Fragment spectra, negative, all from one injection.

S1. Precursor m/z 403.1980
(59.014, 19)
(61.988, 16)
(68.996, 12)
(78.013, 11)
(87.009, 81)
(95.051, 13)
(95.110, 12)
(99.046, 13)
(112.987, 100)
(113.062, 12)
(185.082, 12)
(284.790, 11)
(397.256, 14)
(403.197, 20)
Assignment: Ion formula probably C19H31O9-. The call may need more than this one scan. The spectrum may be mixed. It comes off at 749 s. CE 30.

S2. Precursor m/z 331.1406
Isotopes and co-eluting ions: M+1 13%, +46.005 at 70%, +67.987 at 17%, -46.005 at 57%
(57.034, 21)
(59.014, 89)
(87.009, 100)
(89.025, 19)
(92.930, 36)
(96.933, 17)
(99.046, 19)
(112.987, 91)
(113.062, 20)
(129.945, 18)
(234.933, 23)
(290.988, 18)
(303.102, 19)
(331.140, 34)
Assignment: Fragments with one fitting formula: 89.025 C3H5O3-, 87.009 C3H3O3-, 59.014 C2H3O2-, 57.034 C3H5O-. Often a marker: 89.025 (lactate); isomers are possible. It comes off at 754 s. CE 30.

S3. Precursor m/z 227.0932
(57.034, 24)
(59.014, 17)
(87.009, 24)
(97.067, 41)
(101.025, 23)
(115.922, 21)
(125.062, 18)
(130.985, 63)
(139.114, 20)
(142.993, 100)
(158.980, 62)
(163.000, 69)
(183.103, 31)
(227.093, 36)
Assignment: Ion formula probably C11H15O5-. This ion alone may not settle the call. The spectrum may be mixed. It comes off at 754 s. CE 30.

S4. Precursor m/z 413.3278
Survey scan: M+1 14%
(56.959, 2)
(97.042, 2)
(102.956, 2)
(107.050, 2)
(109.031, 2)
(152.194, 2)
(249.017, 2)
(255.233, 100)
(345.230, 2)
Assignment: Ion formula probably C24H45O5-. It comes off at 755 s. CE 30.
Assigned peaks: 255.233: C16H31O2-

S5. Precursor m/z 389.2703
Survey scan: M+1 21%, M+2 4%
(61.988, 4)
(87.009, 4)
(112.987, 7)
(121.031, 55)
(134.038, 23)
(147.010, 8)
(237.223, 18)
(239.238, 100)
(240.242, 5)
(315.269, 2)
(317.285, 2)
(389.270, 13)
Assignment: Tentatively 2-hexadecoxycarbonylbenzoic acid, CCCCCCCCCCCCCCCCOC(=O)c1ccccc1C(=O)O or a related isomer (C24H38O4, [M-H]-). It comes off at 757 s. CE 30.
Possible structures for C24H38O4 [M-H]- (probability): 2-hexadecoxycarbonylbenzoic acid, CCCCCCCCCCCCCCCCOC(=O)c1ccccc1C(=O)O, p=28%; 2-(14-methylpentadecoxycarbonyl)benzoic acid, CC(C)CCCCCCCCCCCCCOC(=O)c1ccccc1C(=O)O, p=14%; none of these, p=58%
Assigned peaks: 87.009: C3H3O3-; 121.031: C7H5O2-; 134.038: C8H6O2-•; 237.223: C16H29O-; 239.238: C16H31O-; 389.270: precursor

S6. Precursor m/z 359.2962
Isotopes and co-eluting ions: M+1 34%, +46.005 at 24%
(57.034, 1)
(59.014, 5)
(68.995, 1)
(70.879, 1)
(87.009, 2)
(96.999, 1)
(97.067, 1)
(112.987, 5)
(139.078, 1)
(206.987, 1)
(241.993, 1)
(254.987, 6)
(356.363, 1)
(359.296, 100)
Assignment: Fragments with one fitting formula: 87.009 C3H3O3-, 59.014 C2H3O2-, 57.034 C3H5O-. It comes off at 757 s. CE 30.

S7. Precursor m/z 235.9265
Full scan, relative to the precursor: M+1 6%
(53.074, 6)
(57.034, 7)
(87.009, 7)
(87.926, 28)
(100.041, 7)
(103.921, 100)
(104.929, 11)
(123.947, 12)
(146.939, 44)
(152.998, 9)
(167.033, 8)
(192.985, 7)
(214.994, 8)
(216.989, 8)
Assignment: Likely inorganic or metal-containing ion. It comes off at 761 s. CE 30.

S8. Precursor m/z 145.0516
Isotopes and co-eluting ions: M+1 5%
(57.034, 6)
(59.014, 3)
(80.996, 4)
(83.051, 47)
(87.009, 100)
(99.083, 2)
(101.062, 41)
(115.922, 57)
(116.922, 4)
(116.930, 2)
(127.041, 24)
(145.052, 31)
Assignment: Ion formula probably C6H9O4-. It comes off at 768 s. CE 30.
Assigned peaks: 57.034: C3H5O- (loss of C3H4O3); 83.051: C5H7O- (loss of CH2O3); 87.009: C3H3O3- (loss of C3H6O); 101.062: C5H9O2- (loss of CO2); 127.041: C6H7O3- (loss of H2O); 145.052: precursor

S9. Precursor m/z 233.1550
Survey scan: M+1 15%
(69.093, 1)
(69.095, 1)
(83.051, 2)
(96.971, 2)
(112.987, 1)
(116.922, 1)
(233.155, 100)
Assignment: Ion formula probably C15H21O2-. It comes off at 768 s. CE 30.

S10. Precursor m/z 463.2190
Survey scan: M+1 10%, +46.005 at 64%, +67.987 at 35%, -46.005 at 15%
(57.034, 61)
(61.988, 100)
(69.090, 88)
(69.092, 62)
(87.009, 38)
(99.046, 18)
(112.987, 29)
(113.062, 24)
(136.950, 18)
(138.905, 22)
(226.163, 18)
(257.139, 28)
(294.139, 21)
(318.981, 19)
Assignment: Fragments with one fitting formula: 87.009 C3H3O3-, 57.034 C3H5O-. It comes off at 768 s. CE 30.

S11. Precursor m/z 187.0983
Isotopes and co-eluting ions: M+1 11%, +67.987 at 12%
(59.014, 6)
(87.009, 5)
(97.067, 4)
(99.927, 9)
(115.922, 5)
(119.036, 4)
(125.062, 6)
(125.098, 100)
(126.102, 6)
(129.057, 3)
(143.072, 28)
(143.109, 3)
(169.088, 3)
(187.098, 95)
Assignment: Ion formula probably C9H15O4-. The call may need more than this one scan. It comes off at 770 s. CE 30.
Assigned peaks: 59.014: C2H3O2-; 87.009: C3H3O3-; 119.036: C4H7O4- (loss of C5H8); 125.062: C7H9O2- (loss of C2H6O2); 125.098: C8H13O- (loss of CH2O3); 143.072: C7H11O3- (loss of C2H4O); 187.098: precursor

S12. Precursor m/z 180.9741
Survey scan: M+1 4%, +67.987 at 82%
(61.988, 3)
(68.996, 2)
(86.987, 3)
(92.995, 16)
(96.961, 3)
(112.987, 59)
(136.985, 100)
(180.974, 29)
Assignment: Likely inorganic or metal-containing ion. It comes off at 770 s. CE 30.

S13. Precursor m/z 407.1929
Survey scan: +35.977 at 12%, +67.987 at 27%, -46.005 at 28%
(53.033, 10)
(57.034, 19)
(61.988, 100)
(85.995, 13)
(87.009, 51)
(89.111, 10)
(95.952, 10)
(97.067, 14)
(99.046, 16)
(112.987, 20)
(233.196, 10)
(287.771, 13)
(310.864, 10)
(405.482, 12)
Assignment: Fragments with one fitting formula: 97.067 C6H9O-, 87.009 C3H3O3-, 57.034 C3H5O-. It comes off at 770 s. CE 30.

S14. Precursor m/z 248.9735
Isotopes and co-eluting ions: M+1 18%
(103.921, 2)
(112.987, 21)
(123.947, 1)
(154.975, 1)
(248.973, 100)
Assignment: Likely inorganic or metal-containing ion. It comes off at 772 s. CE 30.

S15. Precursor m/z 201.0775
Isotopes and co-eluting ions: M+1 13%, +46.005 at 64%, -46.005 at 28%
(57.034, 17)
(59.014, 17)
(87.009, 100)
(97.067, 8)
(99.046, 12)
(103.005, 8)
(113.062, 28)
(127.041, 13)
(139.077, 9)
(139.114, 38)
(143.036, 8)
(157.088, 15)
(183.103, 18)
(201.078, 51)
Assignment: Ion formula probably C9H13O5-. It comes off at 772 s. CE 30.
Assigned peaks: 57.034: C3H5O-; 59.014: C2H3O2-; 87.009: C3H3O3-; 97.067: C6H9O-; 99.046: C5H7O2-; 103.005: C3H3O4- (loss of C6H10O); 113.062: C6H9O2- (loss of C3H4O3); 139.077: C8H11O2- (loss of CH2O3); 143.036: C6H7O4- (loss of C3H6O); 157.088: C8H13O3- (loss of CO2); 201.078: precursor

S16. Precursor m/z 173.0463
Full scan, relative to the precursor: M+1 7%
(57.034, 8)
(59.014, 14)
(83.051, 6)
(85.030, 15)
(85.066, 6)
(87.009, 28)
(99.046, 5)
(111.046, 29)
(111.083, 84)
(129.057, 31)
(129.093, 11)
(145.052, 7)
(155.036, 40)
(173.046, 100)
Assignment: The ion is C7H9O5-. It comes off at 772 s. CE 30.
Assigned peaks: 57.034: C3H5O-; 59.014: C2H3O2-; 83.051: C5H7O- (loss of C2H2O4); 85.030: C4H5O2- (loss of C3H4O3); 85.066: C5H9O- (loss of C2O4); 87.009: C3H3O3- (loss of C4H6O2); 99.046: C5H7O2- (loss of C2H2O3); 111.046: C6H7O2- (loss of CH2O3); 129.057: C6H9O3- (loss of CO2); 145.052: C6H9O4- (loss of CO); 155.036: C7H7O4- (loss of H2O); 173.046: precursor

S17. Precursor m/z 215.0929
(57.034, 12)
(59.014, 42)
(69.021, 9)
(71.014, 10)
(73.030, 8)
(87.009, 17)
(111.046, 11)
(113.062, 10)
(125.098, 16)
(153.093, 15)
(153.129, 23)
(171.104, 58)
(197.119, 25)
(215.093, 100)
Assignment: Ion formula probably C10H15O5-. The spectrum may be mixed. It comes off at 773 s. CE 30.
Assigned peaks: 57.034: C3H5O-; 59.014: C2H3O2-; 71.014: C3H3O2-; 73.030: C3H5O2-; 87.009: C3H3O3-; 111.046: C6H7O2-; 113.062: C6H9O2-; 125.098: C8H13O- (loss of C2H2O4); 153.093: C9H13O2- (loss of CH2O3); 171.104: C9H15O3- (loss of CO2); 215.093: precursor

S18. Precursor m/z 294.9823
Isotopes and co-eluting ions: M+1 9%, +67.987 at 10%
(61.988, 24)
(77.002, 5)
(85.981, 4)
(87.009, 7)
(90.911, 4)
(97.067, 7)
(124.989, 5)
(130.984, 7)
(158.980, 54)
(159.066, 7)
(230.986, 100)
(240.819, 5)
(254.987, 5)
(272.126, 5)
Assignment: Likely inorganic or metal-containing ion. It comes off at 773 s. CE 30.

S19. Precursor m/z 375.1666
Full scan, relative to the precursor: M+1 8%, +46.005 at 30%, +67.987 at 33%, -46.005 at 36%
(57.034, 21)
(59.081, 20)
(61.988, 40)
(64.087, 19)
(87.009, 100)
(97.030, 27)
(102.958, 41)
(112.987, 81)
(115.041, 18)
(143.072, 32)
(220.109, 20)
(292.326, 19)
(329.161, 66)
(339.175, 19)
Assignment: Losses from the precursor: CH2O2 to 329.161. Fragments with one fitting formula: 97.030 C5H5O2-, 87.009 C3H3O3-, 57.034 C3H5O-. It comes off at 776 s. CE 30.

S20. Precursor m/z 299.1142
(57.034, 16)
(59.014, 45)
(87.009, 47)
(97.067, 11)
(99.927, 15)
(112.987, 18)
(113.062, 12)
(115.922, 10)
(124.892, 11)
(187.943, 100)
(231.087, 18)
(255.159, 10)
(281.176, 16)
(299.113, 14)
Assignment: Fragments with one fitting formula: 97.067 C6H9O-, 87.009 C3H3O3-, 59.014 C2H3O2-, 57.034 C3H5O-. The spectrum may be mixed. It comes off at 776 s. CE 30.

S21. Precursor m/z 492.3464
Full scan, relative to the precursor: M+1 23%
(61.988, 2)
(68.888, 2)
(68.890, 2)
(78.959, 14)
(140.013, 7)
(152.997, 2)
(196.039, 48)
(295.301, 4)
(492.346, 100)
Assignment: Tentatively the lipid LPE O-20:1 (C25H52NO6P, [M-H]-). It comes off at 780 s. CE 30.
Assigned peaks: 78.959: O3P-; 140.013: C2H7NO4P-; 196.039: C5H11NO5P-; 295.301: C20H39O-; 492.346: precursor

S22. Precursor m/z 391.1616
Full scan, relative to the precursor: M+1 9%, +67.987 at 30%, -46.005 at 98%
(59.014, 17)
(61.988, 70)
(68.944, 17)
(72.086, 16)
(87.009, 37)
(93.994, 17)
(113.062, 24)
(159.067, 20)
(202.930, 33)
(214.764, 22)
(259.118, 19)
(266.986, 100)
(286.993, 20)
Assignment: Losses from the precursor: C5H8O4 to 259.118. Fragments with one fitting formula: 87.009 C3H3O3-, 59.014 C2H3O2-. It comes off at 781 s. CE 30.

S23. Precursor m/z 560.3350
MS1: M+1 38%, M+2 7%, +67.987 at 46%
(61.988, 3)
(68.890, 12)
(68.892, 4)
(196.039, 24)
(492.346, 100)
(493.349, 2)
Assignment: Tentative formulas, best first: C28H51NO8P-, score 0.79; C30H46N3O7-, score 0.10. If right, neutral C28H52NO8P, [M-H]-. It comes off at 785 s. CE 30.

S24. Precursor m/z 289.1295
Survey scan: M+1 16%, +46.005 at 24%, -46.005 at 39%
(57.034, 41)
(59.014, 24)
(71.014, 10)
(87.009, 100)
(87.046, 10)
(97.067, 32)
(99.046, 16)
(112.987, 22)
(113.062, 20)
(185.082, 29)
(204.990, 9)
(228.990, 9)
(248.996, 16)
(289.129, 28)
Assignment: Ion formula probably C13H21O7-. It comes off at 786 s. CE 30.
Assigned peaks: 57.034: C3H5O-; 59.014: C2H3O2-; 71.014: C3H3O2-; 87.009: C3H3O3-; 87.046: C4H7O2-; 97.067: C6H9O-; 99.046: C5H7O2-; 113.062: C6H9O2-; 185.082: C9H13O4-; 289.129: precursor

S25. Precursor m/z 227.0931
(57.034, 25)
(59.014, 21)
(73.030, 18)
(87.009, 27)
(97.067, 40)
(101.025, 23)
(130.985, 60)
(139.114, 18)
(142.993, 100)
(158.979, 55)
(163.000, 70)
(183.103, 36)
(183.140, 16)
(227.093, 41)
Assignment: Ion formula probably C11H15O5-. This ion alone may not settle the call. The spectrum may be mixed. It comes off at 786 s. CE 30.

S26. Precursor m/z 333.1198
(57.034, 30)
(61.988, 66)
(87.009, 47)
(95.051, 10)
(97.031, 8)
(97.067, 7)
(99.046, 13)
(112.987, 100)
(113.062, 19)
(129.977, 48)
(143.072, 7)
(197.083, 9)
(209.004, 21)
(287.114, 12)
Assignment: Ion formula probably C14H21O9-. This ion alone may not settle the call. The spectrum may be mixed. It comes off at 787 s. CE 30.

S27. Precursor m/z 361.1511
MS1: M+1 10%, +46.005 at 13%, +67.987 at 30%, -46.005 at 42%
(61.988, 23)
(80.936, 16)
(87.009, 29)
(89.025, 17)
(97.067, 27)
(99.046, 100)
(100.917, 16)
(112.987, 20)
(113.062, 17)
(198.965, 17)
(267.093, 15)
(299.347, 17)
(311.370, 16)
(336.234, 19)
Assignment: Fragments with one fitting formula: 89.025 C3H5O3-, 87.009 C3H3O3-. Often a marker: 89.025 (lactate); isomers are possible. It comes off at 789 s. CE 30.

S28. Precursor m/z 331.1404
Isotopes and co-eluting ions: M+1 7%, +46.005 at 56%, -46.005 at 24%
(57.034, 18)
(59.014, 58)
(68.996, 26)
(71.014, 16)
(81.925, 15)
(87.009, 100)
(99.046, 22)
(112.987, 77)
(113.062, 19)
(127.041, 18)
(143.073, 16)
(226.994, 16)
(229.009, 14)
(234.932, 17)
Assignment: Fragments with one fitting formula: 87.009 C3H3O3-, 71.014 C3H3O2-, 59.014 C2H3O2-, 57.034 C3H5O-. It comes off at 789 s. CE 30.

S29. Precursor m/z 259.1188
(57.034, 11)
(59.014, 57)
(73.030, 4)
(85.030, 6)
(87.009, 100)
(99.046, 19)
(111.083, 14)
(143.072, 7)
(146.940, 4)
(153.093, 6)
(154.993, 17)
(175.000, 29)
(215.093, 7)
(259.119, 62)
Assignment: Ion formula probably C12H19O6-. The spectrum may be mixed. It comes off at 793 s. CE 30.
Assigned peaks: 57.034: C3H5O-; 59.014: C2H3O2-; 73.030: C3H5O2-; 85.030: C4H5O2-; 87.009: C3H3O3-; 99.046: C5H7O2-; 111.083: C7H11O-; 143.072: C7H11O3-; 215.093: C10H15O5- (loss of C2H4O); 259.119: precursor

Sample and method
Species: Homo sapiens
MS platform: Thermo Q Exactive Orbitrap
Preparation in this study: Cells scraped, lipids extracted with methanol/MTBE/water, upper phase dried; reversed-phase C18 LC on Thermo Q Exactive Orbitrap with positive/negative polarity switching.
This injection: strain: MiaPaCa-2; extract: methanol/MTBE/water lipid extraction (upper MTBE phase); material: pancreatic cancer cells; chromatography: Reversed phase; Cadenza CD-C18 HPLC column (3.0 μm) 2.0 mm i.d. x 150 mm length (Imtakt, CD025)
Project: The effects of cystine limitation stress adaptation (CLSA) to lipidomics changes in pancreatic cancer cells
